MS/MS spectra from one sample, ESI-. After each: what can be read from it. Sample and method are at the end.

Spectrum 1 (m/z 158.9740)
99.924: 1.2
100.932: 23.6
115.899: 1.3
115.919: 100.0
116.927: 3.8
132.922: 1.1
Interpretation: Likely inorganic or metal-containing ion. Confidence 0.80. Retention time: 5.6 min. Collision energy 30.

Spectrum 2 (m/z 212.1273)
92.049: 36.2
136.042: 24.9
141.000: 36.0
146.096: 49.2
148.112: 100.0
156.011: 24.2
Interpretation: Precursor loses CH2O2 + H2O to 148.112. Candidate ion formulas, none certain: C11H18NO3- 0.50. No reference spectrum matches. The spectrum may be mixed. Retention time: 5.7 min. Collision energy 30.

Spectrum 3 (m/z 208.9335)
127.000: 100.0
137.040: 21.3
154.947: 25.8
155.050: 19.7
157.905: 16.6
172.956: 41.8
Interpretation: Likely inorganic or metal-containing ion. A better scan would help confirm this. Confidence 0.78. Retention time: 5.7 min. Collision energy 30.

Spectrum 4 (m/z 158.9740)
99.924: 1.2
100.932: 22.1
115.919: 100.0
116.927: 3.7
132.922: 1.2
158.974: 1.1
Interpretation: Likely inorganic or metal-containing ion. Confidence 0.80. Retention time: 5.7 min. Collision energy 30.

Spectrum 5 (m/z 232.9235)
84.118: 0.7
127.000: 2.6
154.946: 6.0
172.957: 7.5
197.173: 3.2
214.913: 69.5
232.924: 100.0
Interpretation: Likely inorganic or metal-containing ion. Confidence 0.80. Retention time: 5.7 min. Collision energy 30.

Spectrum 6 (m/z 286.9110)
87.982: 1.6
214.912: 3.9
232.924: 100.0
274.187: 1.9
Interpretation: Likely inorganic or metal-containing ion. Confidence 0.65. Retention time: 5.7 min. Collision energy 30.

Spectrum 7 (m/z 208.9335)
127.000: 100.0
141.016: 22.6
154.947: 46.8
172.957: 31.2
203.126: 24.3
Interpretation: Likely inorganic or metal-containing ion. A better scan would help confirm this. Confidence 0.78. Retention time: 5.7 min. Collision energy 30.

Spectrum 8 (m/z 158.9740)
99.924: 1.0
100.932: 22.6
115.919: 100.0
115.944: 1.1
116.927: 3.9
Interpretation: Likely inorganic or metal-containing ion. Confidence 0.80. Retention time: 5.7 min. Collision energy 30.

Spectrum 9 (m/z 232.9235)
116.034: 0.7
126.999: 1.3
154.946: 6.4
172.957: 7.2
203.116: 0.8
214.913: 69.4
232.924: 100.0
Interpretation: Likely inorganic or metal-containing ion. Confidence 0.80. Retention time: 5.7 min. Collision energy 30.

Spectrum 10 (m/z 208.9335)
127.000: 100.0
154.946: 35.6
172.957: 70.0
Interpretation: Likely inorganic or metal-containing ion. A better scan would help confirm this. Confidence 0.77. Retention time: 5.7 min. Collision energy 30.

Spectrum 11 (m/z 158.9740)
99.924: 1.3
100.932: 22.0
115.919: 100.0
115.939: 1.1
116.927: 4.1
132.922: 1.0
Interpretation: Likely inorganic or metal-containing ion. Confidence 0.80. Retention time: 5.8 min. Collision energy 30.

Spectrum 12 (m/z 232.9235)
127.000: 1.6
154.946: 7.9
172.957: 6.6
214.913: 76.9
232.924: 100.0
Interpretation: Likely inorganic or metal-containing ion. Confidence 0.80. Retention time: 5.8 min. Collision energy 30.

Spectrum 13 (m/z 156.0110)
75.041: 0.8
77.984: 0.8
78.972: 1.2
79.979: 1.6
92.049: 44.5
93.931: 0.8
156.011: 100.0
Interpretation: Candidate ion formulas, none certain: C6H6NO2S- 0.75. If right, neutral C6H7NO2S, [M-H]-. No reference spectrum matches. Retention time: 5.8 min. Collision energy 30.

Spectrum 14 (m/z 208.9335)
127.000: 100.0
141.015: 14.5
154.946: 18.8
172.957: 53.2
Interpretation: Likely inorganic or metal-containing ion. A better scan would help confirm this. Confidence 0.78. Retention time: 5.8 min. Collision energy 30.

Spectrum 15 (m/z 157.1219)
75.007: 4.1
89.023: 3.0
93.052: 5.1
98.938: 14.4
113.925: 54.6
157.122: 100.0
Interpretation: No formula scored well. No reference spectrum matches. Retention time: 5.8 min. Collision energy 30.

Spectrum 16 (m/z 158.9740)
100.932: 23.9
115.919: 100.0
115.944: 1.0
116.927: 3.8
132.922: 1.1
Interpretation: Likely inorganic or metal-containing ion. Confidence 0.80. Retention time: 5.8 min. Collision energy 30.

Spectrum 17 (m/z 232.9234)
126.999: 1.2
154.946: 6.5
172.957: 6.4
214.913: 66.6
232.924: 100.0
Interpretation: Likely inorganic or metal-containing ion. Confidence 0.80. Retention time: 5.8 min. Collision energy 30.

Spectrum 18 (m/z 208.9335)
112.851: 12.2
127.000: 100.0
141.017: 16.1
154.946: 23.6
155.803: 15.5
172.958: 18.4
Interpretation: Likely inorganic or metal-containing ion. A better scan would help confirm this. Confidence 0.78. Retention time: 5.8 min. Collision energy 30.

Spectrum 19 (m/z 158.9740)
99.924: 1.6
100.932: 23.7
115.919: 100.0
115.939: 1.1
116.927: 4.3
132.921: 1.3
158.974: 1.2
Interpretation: Likely inorganic or metal-containing ion. Confidence 0.80. Retention time: 5.8 min. Collision energy 30.

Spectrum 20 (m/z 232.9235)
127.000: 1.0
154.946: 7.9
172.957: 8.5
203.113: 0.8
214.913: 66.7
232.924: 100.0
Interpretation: Likely inorganic or metal-containing ion. Confidence 0.80. Retention time: 5.9 min. Collision energy 30.

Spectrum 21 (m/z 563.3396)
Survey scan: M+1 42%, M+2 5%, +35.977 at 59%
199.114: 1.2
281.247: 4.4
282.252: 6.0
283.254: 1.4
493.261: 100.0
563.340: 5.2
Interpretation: No formula scored well. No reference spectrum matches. Retention time: 5.9 min. Collision energy 30.

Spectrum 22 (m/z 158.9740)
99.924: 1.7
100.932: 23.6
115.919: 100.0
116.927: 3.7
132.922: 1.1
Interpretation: Likely inorganic or metal-containing ion. Confidence 0.80. Retention time: 5.9 min. Collision energy 30.

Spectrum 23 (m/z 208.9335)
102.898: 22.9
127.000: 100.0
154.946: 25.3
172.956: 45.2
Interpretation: Likely inorganic or metal-containing ion. A better scan would help confirm this. Confidence 0.78. Retention time: 5.9 min. Collision energy 30.

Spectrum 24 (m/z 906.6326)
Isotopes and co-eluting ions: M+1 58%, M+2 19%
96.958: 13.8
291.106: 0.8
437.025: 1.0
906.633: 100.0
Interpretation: Ion C48H92NO12S-, likely [M-H]- of C48H93NO12S; structure open. Likely class: Sphingolipids. Confidence 0.82. Retention time: 5.9 min. Collision energy 30.

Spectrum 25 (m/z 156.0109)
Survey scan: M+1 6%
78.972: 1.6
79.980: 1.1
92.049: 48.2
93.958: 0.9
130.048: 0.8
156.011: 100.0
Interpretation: Candidate ion formulas, none certain: C6H6NO2S- 0.64. If right, neutral C6H7NO2S, [M-H]-. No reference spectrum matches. Retention time: 5.9 min. Collision energy 30.

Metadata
Organism or sample type: Homo sapiens
Instrument: Thermo Q Exactive Plus Orbitrap
Material: jejunum lumen supernatant
Method: CSH, negative mode
Time: time point 8
Sample: factor: Time point 8
Data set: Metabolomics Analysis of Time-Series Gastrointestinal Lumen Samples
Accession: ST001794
